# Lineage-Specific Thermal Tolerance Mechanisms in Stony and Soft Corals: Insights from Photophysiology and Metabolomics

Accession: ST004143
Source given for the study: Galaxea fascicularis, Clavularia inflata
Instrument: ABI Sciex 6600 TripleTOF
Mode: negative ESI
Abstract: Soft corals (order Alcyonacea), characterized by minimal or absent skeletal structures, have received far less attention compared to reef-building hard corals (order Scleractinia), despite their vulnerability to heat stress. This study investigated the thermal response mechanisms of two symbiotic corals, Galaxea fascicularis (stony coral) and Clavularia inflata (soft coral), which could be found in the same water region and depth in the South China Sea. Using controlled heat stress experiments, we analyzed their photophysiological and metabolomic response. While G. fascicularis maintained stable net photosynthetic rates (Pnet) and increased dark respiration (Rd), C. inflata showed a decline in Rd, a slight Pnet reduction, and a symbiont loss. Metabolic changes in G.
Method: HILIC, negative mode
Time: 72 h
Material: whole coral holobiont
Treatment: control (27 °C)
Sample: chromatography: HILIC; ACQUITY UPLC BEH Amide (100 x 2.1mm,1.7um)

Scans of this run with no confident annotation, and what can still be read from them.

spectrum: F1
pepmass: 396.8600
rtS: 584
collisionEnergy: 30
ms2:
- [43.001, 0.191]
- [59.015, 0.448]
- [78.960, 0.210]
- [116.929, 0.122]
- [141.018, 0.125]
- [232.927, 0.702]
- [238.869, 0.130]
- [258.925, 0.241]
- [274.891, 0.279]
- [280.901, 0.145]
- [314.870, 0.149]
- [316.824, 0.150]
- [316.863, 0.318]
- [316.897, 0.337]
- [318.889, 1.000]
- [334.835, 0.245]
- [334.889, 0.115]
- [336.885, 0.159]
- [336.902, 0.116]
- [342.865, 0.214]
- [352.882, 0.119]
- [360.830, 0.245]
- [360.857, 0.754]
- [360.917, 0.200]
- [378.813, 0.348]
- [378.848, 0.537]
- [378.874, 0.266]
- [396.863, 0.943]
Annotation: Reads as inorganic or metal-containing ion. A better scan would help confirm this.

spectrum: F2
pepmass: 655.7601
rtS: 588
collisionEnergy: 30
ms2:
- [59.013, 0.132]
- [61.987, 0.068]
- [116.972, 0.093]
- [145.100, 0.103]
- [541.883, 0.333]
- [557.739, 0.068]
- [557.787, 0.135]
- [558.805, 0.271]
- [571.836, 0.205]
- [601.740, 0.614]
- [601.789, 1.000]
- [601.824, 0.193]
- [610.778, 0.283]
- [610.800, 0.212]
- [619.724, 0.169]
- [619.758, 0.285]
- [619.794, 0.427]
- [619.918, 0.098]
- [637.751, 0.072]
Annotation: Neutral losses: H3PO4 to 557.787. Fragments with one fitting formula: 59.013 C2H3O2-. No formula scored well. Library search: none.

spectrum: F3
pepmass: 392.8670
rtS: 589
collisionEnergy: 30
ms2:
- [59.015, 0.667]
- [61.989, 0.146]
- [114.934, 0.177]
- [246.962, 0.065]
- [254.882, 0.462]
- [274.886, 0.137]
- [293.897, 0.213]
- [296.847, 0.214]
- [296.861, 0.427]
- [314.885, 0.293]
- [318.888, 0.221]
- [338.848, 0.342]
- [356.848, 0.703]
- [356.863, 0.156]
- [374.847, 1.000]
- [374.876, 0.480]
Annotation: Neutral losses: 2 H2O to 356.848. Fragments with one fitting formula: 59.015 C2H3O2-. No formula scored well. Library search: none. The spectrum may be mixed.

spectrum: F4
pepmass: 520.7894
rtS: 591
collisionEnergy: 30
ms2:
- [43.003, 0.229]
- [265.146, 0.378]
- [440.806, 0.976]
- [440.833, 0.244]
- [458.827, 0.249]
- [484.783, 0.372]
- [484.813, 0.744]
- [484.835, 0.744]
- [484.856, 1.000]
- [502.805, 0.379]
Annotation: Neutral losses: HCl to 484.813, SO3 to 440.833. No formula scored well. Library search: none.

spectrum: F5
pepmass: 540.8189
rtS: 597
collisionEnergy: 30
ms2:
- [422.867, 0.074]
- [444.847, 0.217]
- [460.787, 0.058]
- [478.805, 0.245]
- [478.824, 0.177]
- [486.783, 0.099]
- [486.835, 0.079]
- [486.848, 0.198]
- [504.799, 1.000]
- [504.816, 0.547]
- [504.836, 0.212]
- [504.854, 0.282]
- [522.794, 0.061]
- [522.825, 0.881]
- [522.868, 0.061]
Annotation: Reads as inorganic or metal-containing ion. A better scan would help confirm this.

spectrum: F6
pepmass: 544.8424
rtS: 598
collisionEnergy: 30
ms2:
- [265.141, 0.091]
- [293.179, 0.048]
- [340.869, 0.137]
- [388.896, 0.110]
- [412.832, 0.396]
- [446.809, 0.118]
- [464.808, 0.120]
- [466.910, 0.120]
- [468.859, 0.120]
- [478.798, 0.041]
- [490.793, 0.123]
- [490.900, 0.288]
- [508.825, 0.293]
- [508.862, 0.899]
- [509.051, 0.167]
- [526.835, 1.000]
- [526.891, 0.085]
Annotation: Neutral losses: H2O to 526.835, 2 H2O to 508.825. No formula scored well. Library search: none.

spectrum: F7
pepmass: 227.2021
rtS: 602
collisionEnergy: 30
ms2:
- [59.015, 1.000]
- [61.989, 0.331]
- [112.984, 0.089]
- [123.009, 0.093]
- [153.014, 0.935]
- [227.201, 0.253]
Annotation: Ion formula probably C14H27O2-. Much of the strong signal is not assigned to this ion.

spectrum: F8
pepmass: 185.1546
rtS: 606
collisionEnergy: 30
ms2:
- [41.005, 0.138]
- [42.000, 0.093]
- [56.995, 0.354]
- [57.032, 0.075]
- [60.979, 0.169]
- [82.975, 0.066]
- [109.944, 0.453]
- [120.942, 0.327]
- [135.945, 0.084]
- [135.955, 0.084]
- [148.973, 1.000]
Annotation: Ion formula probably C11H21O2-. Much of the strong signal is not assigned to this ion.

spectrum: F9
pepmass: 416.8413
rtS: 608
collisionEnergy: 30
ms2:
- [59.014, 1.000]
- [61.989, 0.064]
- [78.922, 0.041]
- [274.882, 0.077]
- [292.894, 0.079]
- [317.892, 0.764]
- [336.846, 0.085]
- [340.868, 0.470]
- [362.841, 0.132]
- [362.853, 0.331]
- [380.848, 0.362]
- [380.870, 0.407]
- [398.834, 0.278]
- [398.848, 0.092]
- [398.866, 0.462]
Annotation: Fragments with one fitting formula: 59.014 C2H3O2-. No formula scored well. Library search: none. The spectrum may be mixed.

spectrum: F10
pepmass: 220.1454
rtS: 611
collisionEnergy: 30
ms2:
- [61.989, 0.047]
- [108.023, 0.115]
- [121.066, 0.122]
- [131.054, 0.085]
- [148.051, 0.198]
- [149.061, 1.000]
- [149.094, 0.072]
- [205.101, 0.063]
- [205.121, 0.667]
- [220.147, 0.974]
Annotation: Ranked ion formulas (unconfirmed): C12H18N3O- (61% of fragment height). If right, neutral C12H19N3O, [M-H]-. If C12H18N3O-: fragments: 148.051 C7H6N3O-, 121.066 C8H9O-. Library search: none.

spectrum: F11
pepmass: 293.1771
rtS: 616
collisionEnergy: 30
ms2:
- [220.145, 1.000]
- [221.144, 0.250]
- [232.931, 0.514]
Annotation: [M-H]- of C17H26O4; best candidate, uncertain: CC(C)(C)C1=CC(O)(CCC(=O)O)C=C(C(C)(C)C)C1=O. A better scan would help confirm this.
Ranked candidates for C17H26O4 [M-H]-: CC(C)(C)C1=CC(O)(CCC(=O)O)C=C(C(C)(C)C)C1=O (64%); 2-(3,5-ditert-butyl-4-hydroxyphenoxy)propanoic acid, CC(Oc1cc(C(C)(C)C)c(O)c(C(C)(C)C)c1)C(=O)O (9%); not listed (27%)

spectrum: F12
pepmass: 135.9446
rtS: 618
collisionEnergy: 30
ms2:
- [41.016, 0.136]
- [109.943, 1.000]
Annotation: Reads as inorganic or metal-containing ion. A better scan would help confirm this. The spectrum may be mixed.

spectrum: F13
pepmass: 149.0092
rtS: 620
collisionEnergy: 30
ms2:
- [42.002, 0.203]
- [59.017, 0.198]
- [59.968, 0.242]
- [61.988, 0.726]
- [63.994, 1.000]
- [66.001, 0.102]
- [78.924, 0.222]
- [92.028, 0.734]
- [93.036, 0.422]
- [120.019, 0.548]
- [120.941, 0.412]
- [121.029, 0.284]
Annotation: Ion formula probably C4H5O6-. This spectrum alone may not be enough to confirm it. Much of the strong signal is not assigned to this ion. The spectrum may be mixed.

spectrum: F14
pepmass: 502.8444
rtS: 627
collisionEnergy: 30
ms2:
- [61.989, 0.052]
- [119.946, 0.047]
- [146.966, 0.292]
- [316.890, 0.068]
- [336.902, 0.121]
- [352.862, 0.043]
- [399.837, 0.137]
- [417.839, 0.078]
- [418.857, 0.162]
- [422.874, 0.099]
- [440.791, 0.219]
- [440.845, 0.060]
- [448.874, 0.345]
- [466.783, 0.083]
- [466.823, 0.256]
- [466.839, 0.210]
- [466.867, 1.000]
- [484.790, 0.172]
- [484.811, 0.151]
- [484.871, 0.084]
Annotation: Neutral losses: HCl to 466.867, 2 H2O to 466.823. No formula scored well. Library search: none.

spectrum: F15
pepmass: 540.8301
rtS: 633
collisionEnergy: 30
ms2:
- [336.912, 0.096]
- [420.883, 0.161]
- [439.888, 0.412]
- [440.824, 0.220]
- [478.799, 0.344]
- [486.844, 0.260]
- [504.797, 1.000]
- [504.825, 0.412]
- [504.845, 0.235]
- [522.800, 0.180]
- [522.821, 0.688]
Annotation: Reads as inorganic or metal-containing ion. A better scan would help confirm this.

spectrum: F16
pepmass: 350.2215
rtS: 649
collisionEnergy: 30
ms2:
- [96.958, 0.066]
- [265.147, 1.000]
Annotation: Ion formula probably C22H28N3O-. The spectrum may be mixed.

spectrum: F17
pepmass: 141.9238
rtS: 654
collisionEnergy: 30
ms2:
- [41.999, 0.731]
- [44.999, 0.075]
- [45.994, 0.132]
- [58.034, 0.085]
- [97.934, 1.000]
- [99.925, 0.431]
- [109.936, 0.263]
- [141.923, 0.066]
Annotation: Reads as inorganic or metal-containing ion.

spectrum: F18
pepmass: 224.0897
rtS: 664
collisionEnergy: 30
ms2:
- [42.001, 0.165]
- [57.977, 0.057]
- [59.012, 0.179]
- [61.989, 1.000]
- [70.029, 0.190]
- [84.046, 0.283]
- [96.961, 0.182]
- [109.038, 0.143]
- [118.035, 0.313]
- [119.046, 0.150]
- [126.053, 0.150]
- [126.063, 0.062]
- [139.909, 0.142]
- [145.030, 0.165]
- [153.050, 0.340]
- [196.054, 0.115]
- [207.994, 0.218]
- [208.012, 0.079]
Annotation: Fragments with one fitting formula: 84.046 C4H6NO-, 70.029 C3H4NO-. No formula scored well. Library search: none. The spectrum may be mixed.

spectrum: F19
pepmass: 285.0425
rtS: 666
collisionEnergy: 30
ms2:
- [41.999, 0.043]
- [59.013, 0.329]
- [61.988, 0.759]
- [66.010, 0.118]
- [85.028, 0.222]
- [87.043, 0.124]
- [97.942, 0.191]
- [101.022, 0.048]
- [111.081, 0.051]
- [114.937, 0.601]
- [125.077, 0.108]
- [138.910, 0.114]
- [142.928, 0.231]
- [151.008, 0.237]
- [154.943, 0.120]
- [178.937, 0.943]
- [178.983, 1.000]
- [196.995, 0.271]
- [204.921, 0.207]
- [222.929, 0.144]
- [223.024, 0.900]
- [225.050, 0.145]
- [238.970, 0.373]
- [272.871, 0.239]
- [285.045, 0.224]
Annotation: Reads as inorganic or metal-containing ion. The spectrum may be mixed.
